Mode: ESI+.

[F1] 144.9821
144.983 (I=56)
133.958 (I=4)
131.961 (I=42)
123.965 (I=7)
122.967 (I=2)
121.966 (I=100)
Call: Likely inorganic or metal-containing ion. Retention time: 10.5 min.

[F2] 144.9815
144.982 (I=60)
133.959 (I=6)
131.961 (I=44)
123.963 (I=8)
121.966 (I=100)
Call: Likely inorganic or metal-containing ion. Retention time: 10.5 min.

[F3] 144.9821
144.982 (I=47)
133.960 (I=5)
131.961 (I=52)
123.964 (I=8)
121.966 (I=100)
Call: Likely inorganic or metal-containing ion. Retention time: 10.6 min.

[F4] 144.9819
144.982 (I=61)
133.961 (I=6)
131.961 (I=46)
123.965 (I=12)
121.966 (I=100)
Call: Likely inorganic or metal-containing ion. Retention time: 10.5 min.

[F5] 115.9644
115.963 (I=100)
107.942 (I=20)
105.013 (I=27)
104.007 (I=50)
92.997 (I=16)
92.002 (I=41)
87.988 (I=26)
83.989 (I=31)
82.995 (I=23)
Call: Likely inorganic or metal-containing ion. This scan alone may not settle the call. Retention time: 10.6 min.

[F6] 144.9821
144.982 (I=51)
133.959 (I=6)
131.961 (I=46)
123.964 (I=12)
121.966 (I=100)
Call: Likely inorganic or metal-containing ion. Retention time: 10.6 min.

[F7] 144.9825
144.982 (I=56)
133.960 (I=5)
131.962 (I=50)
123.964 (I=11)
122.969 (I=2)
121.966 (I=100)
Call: Likely inorganic or metal-containing ion. Retention time: 10.5 min.

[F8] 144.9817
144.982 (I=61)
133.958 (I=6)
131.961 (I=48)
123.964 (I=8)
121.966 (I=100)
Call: Likely inorganic or metal-containing ion. Retention time: 10.6 min.

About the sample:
Species: Citrus sinensis
MS platform: maXis 4G
Study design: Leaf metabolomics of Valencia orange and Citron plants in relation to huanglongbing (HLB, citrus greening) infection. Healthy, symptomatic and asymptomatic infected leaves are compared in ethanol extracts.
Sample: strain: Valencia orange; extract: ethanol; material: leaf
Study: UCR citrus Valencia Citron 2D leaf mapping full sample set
